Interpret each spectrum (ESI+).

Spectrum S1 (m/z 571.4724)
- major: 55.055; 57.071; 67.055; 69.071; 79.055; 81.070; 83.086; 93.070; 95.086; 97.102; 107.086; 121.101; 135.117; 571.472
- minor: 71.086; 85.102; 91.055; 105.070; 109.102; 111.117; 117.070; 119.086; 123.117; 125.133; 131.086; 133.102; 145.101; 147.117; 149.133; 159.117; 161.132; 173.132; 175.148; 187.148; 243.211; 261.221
Ion formula probably C37H63O4+. Retention 7.6 min.
Assigned peaks: m/z 55.055 C4H7+; m/z 57.071 C4H9+; m/z 67.055 C5H7+; m/z 69.071 C5H9+; m/z 71.086 C5H11+; m/z 79.055 C6H7+; m/z 81.070 C6H9+; m/z 83.086 C6H11+; m/z 85.102 C6H13+; m/z 91.055 C7H7+; m/z 93.070 C7H9+; m/z 95.086 C7H11+; m/z 97.102 C7H13+; m/z 105.070 C8H9+; m/z 107.086 C8H11+; m/z 109.102 C8H13+; m/z 111.117 C8H15+; m/z 117.070 C9H9+; m/z 119.086 C9H11+; m/z 121.101 C9H13+; m/z 123.117 C9H15+; m/z 125.133 C9H17+; m/z 131.086 C10H11+; m/z 133.102 C10H13+; m/z 135.117 C10H15+; m/z 145.101 C11H13+; m/z 147.117 C11H15+; m/z 149.133 C11H17+; m/z 159.117 C12H15+; m/z 161.132 C12H17+; m/z 173.132 C13H17+; m/z 175.148 C13H19+; m/z 187.148 C14H19+; m/z 243.211 C18H27+; m/z 261.221 C18H29O+; m/z 571.472 precursor

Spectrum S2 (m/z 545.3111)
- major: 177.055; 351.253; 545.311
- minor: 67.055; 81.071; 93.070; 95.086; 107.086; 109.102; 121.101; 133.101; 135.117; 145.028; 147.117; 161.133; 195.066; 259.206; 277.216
Ion formula probably C31H45O8+. Retention 7.6 min.
Assigned peaks: m/z 67.055 C5H7+; m/z 81.071 C6H9+; m/z 93.070 C7H9+; m/z 95.086 C7H11+; m/z 107.086 C8H11+; m/z 109.102 C8H13+; m/z 121.101 C9H13+; m/z 133.101 C10H13+; m/z 135.117 C10H15+; m/z 145.028 C9H5O2+; m/z 147.117 C11H15+; m/z 161.133 C12H17+; m/z 177.055 C10H9O3+; m/z 195.066 C10H11O4+; m/z 259.206 C18H27O+; m/z 277.216 C18H29O2+; m/z 351.253 C21H35O4+ (loss of C10H10O4); m/z 545.311 precursor

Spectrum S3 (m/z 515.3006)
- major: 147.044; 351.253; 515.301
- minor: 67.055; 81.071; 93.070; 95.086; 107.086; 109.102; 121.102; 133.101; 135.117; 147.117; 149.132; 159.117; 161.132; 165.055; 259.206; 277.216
Ion formula probably C30H43O7+. Retention 7.6 min.
Assigned peaks: m/z 67.055 C5H7+; m/z 81.071 C6H9+; m/z 93.070 C7H9+; m/z 95.086 C7H11+; m/z 107.086 C8H11+; m/z 109.102 C8H13+; m/z 121.102 C9H13+; m/z 133.101 C10H13+; m/z 135.117 C10H15+; m/z 147.044 C9H7O2+; m/z 147.117 C11H15+; m/z 149.132 C11H17+; m/z 159.117 C12H15+; m/z 161.132 C12H17+; m/z 165.055 C9H9O3+; m/z 259.206 C18H27O+; m/z 277.216 C18H29O2+; m/z 351.253 C21H35O4+ (loss of C9H8O3); m/z 515.301 precursor

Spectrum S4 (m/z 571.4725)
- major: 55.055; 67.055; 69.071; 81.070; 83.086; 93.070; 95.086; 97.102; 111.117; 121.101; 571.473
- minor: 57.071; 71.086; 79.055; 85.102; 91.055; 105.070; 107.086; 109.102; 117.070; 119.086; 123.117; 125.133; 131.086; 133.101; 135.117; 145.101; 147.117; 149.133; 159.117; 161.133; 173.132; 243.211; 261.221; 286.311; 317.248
Ion formula probably C37H63O4+. Retention 7.5 min.
Assigned peaks: m/z 55.055 C4H7+; m/z 57.071 C4H9+; m/z 67.055 C5H7+; m/z 69.071 C5H9+; m/z 71.086 C5H11+; m/z 79.055 C6H7+; m/z 81.070 C6H9+; m/z 83.086 C6H11+; m/z 85.102 C6H13+; m/z 91.055 C7H7+; m/z 93.070 C7H9+; m/z 95.086 C7H11+; m/z 97.102 C7H13+; m/z 105.070 C8H9+; m/z 107.086 C8H11+; m/z 109.102 C8H13+; m/z 111.117 C8H15+; m/z 117.070 C9H9+; m/z 119.086 C9H11+; m/z 121.101 C9H13+; m/z 123.117 C9H15+; m/z 125.133 C9H17+; m/z 131.086 C10H11+; m/z 133.101 C10H13+; m/z 135.117 C10H15+; m/z 145.101 C11H13+; m/z 147.117 C11H15+; m/z 149.133 C11H17+; m/z 159.117 C12H15+; m/z 161.133 C12H17+; m/z 173.132 C13H17+; m/z 243.211 C18H27+; m/z 261.221 C18H29O+; m/z 317.248 C21H33O2+; m/z 571.473 precursor

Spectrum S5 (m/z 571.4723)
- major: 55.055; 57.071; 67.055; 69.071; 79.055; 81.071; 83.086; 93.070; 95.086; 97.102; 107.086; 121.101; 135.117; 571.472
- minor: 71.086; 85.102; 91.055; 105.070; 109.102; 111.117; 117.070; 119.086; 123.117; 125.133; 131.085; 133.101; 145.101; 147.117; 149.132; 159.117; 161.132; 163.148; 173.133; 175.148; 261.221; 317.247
Ion formula probably C37H63O4+. Retention 7.5 min.
Assigned peaks: m/z 55.055 C4H7+; m/z 57.071 C4H9+; m/z 67.055 C5H7+; m/z 69.071 C5H9+; m/z 71.086 C5H11+; m/z 79.055 C6H7+; m/z 81.071 C6H9+; m/z 83.086 C6H11+; m/z 85.102 C6H13+; m/z 91.055 C7H7+; m/z 93.070 C7H9+; m/z 95.086 C7H11+; m/z 97.102 C7H13+; m/z 105.070 C8H9+; m/z 107.086 C8H11+; m/z 109.102 C8H13+; m/z 111.117 C8H15+; m/z 117.070 C9H9+; m/z 119.086 C9H11+; m/z 121.101 C9H13+; m/z 123.117 C9H15+; m/z 125.133 C9H17+; m/z 131.085 C10H11+; m/z 133.101 C10H13+; m/z 135.117 C10H15+; m/z 145.101 C11H13+; m/z 147.117 C11H15+; m/z 149.132 C11H17+; m/z 159.117 C12H15+; m/z 161.132 C12H17+; m/z 163.148 C12H19+; m/z 173.133 C13H17+; m/z 175.148 C13H19+; m/z 261.221 C18H29O+; m/z 317.247 C21H33O2+; m/z 571.472 precursor

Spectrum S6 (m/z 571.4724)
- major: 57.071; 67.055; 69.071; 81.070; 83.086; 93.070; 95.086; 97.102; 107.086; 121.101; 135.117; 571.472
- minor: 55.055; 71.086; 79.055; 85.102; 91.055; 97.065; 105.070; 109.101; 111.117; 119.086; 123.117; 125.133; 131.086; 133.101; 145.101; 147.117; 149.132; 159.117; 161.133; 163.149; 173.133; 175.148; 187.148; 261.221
Ion formula probably C37H63O4+. Retention 7.5 min.
Assigned peaks: m/z 55.055 C4H7+; m/z 57.071 C4H9+; m/z 67.055 C5H7+; m/z 69.071 C5H9+; m/z 71.086 C5H11+; m/z 79.055 C6H7+; m/z 81.070 C6H9+; m/z 83.086 C6H11+; m/z 85.102 C6H13+; m/z 91.055 C7H7+; m/z 93.070 C7H9+; m/z 95.086 C7H11+; m/z 97.065 C6H9O+; m/z 97.102 C7H13+; m/z 105.070 C8H9+; m/z 107.086 C8H11+; m/z 109.101 C8H13+; m/z 111.117 C8H15+; m/z 119.086 C9H11+; m/z 121.101 C9H13+; m/z 123.117 C9H15+; m/z 125.133 C9H17+; m/z 131.086 C10H11+; m/z 133.101 C10H13+; m/z 135.117 C10H15+; m/z 145.101 C11H13+; m/z 147.117 C11H15+; m/z 149.132 C11H17+; m/z 159.117 C12H15+; m/z 161.133 C12H17+; m/z 163.149 C12H19+; m/z 173.133 C13H17+; m/z 175.148 C13H19+; m/z 187.148 C14H19+; m/z 261.221 C18H29O+; m/z 571.472 precursor

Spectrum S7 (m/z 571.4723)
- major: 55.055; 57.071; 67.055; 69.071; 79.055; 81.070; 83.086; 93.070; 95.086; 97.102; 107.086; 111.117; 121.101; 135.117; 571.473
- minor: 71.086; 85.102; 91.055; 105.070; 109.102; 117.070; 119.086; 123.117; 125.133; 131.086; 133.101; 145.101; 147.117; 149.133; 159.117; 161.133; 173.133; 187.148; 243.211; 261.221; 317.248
Ion formula probably C37H63O4+. Retention 7.6 min.
Assigned peaks: m/z 55.055 C4H7+; m/z 57.071 C4H9+; m/z 67.055 C5H7+; m/z 69.071 C5H9+; m/z 71.086 C5H11+; m/z 79.055 C6H7+; m/z 81.070 C6H9+; m/z 83.086 C6H11+; m/z 85.102 C6H13+; m/z 91.055 C7H7+; m/z 93.070 C7H9+; m/z 95.086 C7H11+; m/z 97.102 C7H13+; m/z 105.070 C8H9+; m/z 107.086 C8H11+; m/z 109.102 C8H13+; m/z 111.117 C8H15+; m/z 117.070 C9H9+; m/z 119.086 C9H11+; m/z 121.101 C9H13+; m/z 123.117 C9H15+; m/z 125.133 C9H17+; m/z 131.086 C10H11+; m/z 133.101 C10H13+; m/z 135.117 C10H15+; m/z 145.101 C11H13+; m/z 147.117 C11H15+; m/z 149.133 C11H17+; m/z 159.117 C12H15+; m/z 161.133 C12H17+; m/z 173.133 C13H17+; m/z 187.148 C14H19+; m/z 243.211 C18H27+; m/z 261.221 C18H29O+; m/z 317.248 C21H33O2+; m/z 571.473 precursor

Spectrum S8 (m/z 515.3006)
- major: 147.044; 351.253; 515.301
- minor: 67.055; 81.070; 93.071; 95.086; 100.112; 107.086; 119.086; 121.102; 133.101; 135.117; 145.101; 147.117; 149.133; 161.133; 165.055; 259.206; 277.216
Ion formula probably C30H43O7+. Retention 7.6 min.
Assigned peaks: m/z 67.055 C5H7+; m/z 81.070 C6H9+; m/z 93.071 C7H9+; m/z 95.086 C7H11+; m/z 107.086 C8H11+; m/z 119.086 C9H11+; m/z 121.102 C9H13+; m/z 133.101 C10H13+; m/z 135.117 C10H15+; m/z 145.101 C11H13+; m/z 147.044 C9H7O2+; m/z 147.117 C11H15+; m/z 149.133 C11H17+; m/z 161.133 C12H17+; m/z 165.055 C9H9O3+; m/z 259.206 C18H27O+; m/z 277.216 C18H29O2+; m/z 351.253 C21H35O4+ (loss of C9H8O3); m/z 515.301 precursor

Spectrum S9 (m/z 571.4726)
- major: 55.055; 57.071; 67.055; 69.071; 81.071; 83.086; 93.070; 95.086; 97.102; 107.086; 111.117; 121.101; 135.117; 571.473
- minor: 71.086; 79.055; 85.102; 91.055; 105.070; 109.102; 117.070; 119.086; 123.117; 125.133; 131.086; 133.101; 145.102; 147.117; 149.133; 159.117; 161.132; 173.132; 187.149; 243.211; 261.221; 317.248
Ion formula probably C37H63O4+. Retention 7.5 min.
Assigned peaks: m/z 55.055 C4H7+; m/z 57.071 C4H9+; m/z 67.055 C5H7+; m/z 69.071 C5H9+; m/z 71.086 C5H11+; m/z 79.055 C6H7+; m/z 81.071 C6H9+; m/z 83.086 C6H11+; m/z 85.102 C6H13+; m/z 91.055 C7H7+; m/z 93.070 C7H9+; m/z 95.086 C7H11+; m/z 97.102 C7H13+; m/z 105.070 C8H9+; m/z 107.086 C8H11+; m/z 109.102 C8H13+; m/z 111.117 C8H15+; m/z 117.070 C9H9+; m/z 119.086 C9H11+; m/z 121.101 C9H13+; m/z 123.117 C9H15+; m/z 125.133 C9H17+; m/z 131.086 C10H11+; m/z 133.101 C10H13+; m/z 135.117 C10H15+; m/z 145.102 C11H13+; m/z 147.117 C11H15+; m/z 149.133 C11H17+; m/z 159.117 C12H15+; m/z 161.132 C12H17+; m/z 173.132 C13H17+; m/z 187.149 C14H19+; m/z 243.211 C18H27+; m/z 261.221 C18H29O+; m/z 317.248 C21H33O2+; m/z 571.473 precursor

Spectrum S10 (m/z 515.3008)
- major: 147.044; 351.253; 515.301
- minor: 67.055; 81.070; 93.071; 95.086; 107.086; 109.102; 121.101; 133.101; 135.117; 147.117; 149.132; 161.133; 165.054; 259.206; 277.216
Ion formula probably C30H43O7+. Retention 7.6 min.
Assigned peaks: m/z 67.055 C5H7+; m/z 81.070 C6H9+; m/z 93.071 C7H9+; m/z 95.086 C7H11+; m/z 107.086 C8H11+; m/z 109.102 C8H13+; m/z 121.101 C9H13+; m/z 133.101 C10H13+; m/z 135.117 C10H15+; m/z 147.044 C9H7O2+; m/z 147.117 C11H15+; m/z 149.132 C11H17+; m/z 161.133 C12H17+; m/z 165.054 C9H9O3+; m/z 259.206 C18H27O+; m/z 277.216 C18H29O2+; m/z 351.253 C21H35O4+ (loss of C9H8O3); m/z 515.301 precursor

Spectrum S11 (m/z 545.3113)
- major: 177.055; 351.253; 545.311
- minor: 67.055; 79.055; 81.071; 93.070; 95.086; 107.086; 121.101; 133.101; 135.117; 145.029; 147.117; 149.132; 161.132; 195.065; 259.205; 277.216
Ion formula probably C31H45O8+. Retention 7.6 min.
Assigned peaks: m/z 67.055 C5H7+; m/z 79.055 C6H7+; m/z 81.071 C6H9+; m/z 93.070 C7H9+; m/z 95.086 C7H11+; m/z 107.086 C8H11+; m/z 121.101 C9H13+; m/z 133.101 C10H13+; m/z 135.117 C10H15+; m/z 145.029 C9H5O2+; m/z 147.117 C11H15+; m/z 149.132 C11H17+; m/z 161.132 C12H17+; m/z 177.055 C10H9O3+; m/z 195.065 C10H11O4+; m/z 259.205 C18H27O+; m/z 277.216 C18H29O2+; m/z 351.253 C21H35O4+ (loss of C10H10O4); m/z 545.311 precursor

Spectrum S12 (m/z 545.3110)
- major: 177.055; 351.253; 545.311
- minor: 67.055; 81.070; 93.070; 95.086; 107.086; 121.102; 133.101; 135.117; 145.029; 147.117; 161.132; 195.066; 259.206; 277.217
Ion formula probably C31H45O8+. Retention 7.6 min.
Assigned peaks: m/z 67.055 C5H7+; m/z 81.070 C6H9+; m/z 93.070 C7H9+; m/z 95.086 C7H11+; m/z 107.086 C8H11+; m/z 121.102 C9H13+; m/z 133.101 C10H13+; m/z 135.117 C10H15+; m/z 145.029 C9H5O2+; m/z 147.117 C11H15+; m/z 161.132 C12H17+; m/z 177.055 C10H9O3+; m/z 195.066 C10H11O4+; m/z 259.206 C18H27O+; m/z 277.217 C18H29O2+; m/z 351.253 C21H35O4+ (loss of C10H10O4); m/z 545.311 precursor

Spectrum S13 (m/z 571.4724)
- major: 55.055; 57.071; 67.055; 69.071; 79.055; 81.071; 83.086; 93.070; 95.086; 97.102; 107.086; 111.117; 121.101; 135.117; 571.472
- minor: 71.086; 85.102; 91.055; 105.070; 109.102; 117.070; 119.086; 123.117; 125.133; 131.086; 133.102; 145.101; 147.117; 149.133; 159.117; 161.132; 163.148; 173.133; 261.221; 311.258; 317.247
Ion formula probably C37H63O4+. Retention 7.4 min.
Assigned peaks: m/z 55.055 C4H7+; m/z 57.071 C4H9+; m/z 67.055 C5H7+; m/z 69.071 C5H9+; m/z 71.086 C5H11+; m/z 79.055 C6H7+; m/z 81.071 C6H9+; m/z 83.086 C6H11+; m/z 85.102 C6H13+; m/z 91.055 C7H7+; m/z 93.070 C7H9+; m/z 95.086 C7H11+; m/z 97.102 C7H13+; m/z 105.070 C8H9+; m/z 107.086 C8H11+; m/z 109.102 C8H13+; m/z 111.117 C8H15+; m/z 117.070 C9H9+; m/z 119.086 C9H11+; m/z 121.101 C9H13+; m/z 123.117 C9H15+; m/z 125.133 C9H17+; m/z 131.086 C10H11+; m/z 133.102 C10H13+; m/z 135.117 C10H15+; m/z 145.101 C11H13+; m/z 147.117 C11H15+; m/z 149.133 C11H17+; m/z 159.117 C12H15+; m/z 161.132 C12H17+; m/z 163.148 C12H19+; m/z 173.133 C13H17+; m/z 261.221 C18H29O+; m/z 311.258 C19H35O3+; m/z 317.247 C21H33O2+; m/z 571.472 precursor

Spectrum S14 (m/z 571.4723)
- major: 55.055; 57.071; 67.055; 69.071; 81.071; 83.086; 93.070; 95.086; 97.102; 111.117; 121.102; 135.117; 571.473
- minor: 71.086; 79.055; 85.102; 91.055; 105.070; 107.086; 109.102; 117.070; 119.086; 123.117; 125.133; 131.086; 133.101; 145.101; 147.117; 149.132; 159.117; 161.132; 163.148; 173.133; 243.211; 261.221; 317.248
Ion formula probably C37H63O4+. Retention 7.5 min.
Assigned peaks: m/z 55.055 C4H7+; m/z 57.071 C4H9+; m/z 67.055 C5H7+; m/z 69.071 C5H9+; m/z 71.086 C5H11+; m/z 79.055 C6H7+; m/z 81.071 C6H9+; m/z 83.086 C6H11+; m/z 85.102 C6H13+; m/z 91.055 C7H7+; m/z 93.070 C7H9+; m/z 95.086 C7H11+; m/z 97.102 C7H13+; m/z 105.070 C8H9+; m/z 107.086 C8H11+; m/z 109.102 C8H13+; m/z 111.117 C8H15+; m/z 117.070 C9H9+; m/z 119.086 C9H11+; m/z 121.102 C9H13+; m/z 123.117 C9H15+; m/z 125.133 C9H17+; m/z 131.086 C10H11+; m/z 133.101 C10H13+; m/z 135.117 C10H15+; m/z 145.101 C11H13+; m/z 147.117 C11H15+; m/z 149.132 C11H17+; m/z 159.117 C12H15+; m/z 161.132 C12H17+; m/z 163.148 C12H19+; m/z 173.133 C13H17+; m/z 243.211 C18H27+; m/z 261.221 C18H29O+; m/z 317.248 C21H33O2+; m/z 571.473 precursor

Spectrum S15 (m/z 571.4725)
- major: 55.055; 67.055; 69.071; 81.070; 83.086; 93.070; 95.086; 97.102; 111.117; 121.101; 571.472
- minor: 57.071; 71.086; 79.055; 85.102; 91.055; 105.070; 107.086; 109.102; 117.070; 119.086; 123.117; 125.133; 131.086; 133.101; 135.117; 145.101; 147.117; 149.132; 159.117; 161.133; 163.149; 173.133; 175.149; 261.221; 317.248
Ion formula probably C37H63O4+. Retention 7.4 min.
Assigned peaks: m/z 55.055 C4H7+; m/z 57.071 C4H9+; m/z 67.055 C5H7+; m/z 69.071 C5H9+; m/z 71.086 C5H11+; m/z 79.055 C6H7+; m/z 81.070 C6H9+; m/z 83.086 C6H11+; m/z 85.102 C6H13+; m/z 91.055 C7H7+; m/z 93.070 C7H9+; m/z 95.086 C7H11+; m/z 97.102 C7H13+; m/z 105.070 C8H9+; m/z 107.086 C8H11+; m/z 109.102 C8H13+; m/z 111.117 C8H15+; m/z 117.070 C9H9+; m/z 119.086 C9H11+; m/z 121.101 C9H13+; m/z 123.117 C9H15+; m/z 125.133 C9H17+; m/z 131.086 C10H11+; m/z 133.101 C10H13+; m/z 135.117 C10H15+; m/z 145.101 C11H13+; m/z 147.117 C11H15+; m/z 149.132 C11H17+; m/z 159.117 C12H15+; m/z 161.133 C12H17+; m/z 163.149 C12H19+; m/z 173.133 C13H17+; m/z 175.149 C13H19+; m/z 261.221 C18H29O+; m/z 317.248 C21H33O2+; m/z 571.472 precursor

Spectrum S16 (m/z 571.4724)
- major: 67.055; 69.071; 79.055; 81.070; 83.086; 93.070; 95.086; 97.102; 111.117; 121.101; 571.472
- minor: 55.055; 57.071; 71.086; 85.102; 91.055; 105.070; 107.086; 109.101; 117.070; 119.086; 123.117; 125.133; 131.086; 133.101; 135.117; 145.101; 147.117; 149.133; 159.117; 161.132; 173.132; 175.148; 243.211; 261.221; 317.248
Ion formula probably C37H63O4+. Retention 7.4 min.
Assigned peaks: m/z 55.055 C4H7+; m/z 57.071 C4H9+; m/z 67.055 C5H7+; m/z 69.071 C5H9+; m/z 71.086 C5H11+; m/z 79.055 C6H7+; m/z 81.070 C6H9+; m/z 83.086 C6H11+; m/z 85.102 C6H13+; m/z 91.055 C7H7+; m/z 93.070 C7H9+; m/z 95.086 C7H11+; m/z 97.102 C7H13+; m/z 105.070 C8H9+; m/z 107.086 C8H11+; m/z 109.101 C8H13+; m/z 111.117 C8H15+; m/z 117.070 C9H9+; m/z 119.086 C9H11+; m/z 121.101 C9H13+; m/z 123.117 C9H15+; m/z 125.133 C9H17+; m/z 131.086 C10H11+; m/z 133.101 C10H13+; m/z 135.117 C10H15+; m/z 145.101 C11H13+; m/z 147.117 C11H15+; m/z 149.133 C11H17+; m/z 159.117 C12H15+; m/z 161.132 C12H17+; m/z 173.132 C13H17+; m/z 175.148 C13H19+; m/z 243.211 C18H27+; m/z 261.221 C18H29O+; m/z 317.248 C21H33O2+; m/z 571.472 precursor

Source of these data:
Organism or sample type: Squamellaria kajewskii
MS platform: Orbitrap Fusion
This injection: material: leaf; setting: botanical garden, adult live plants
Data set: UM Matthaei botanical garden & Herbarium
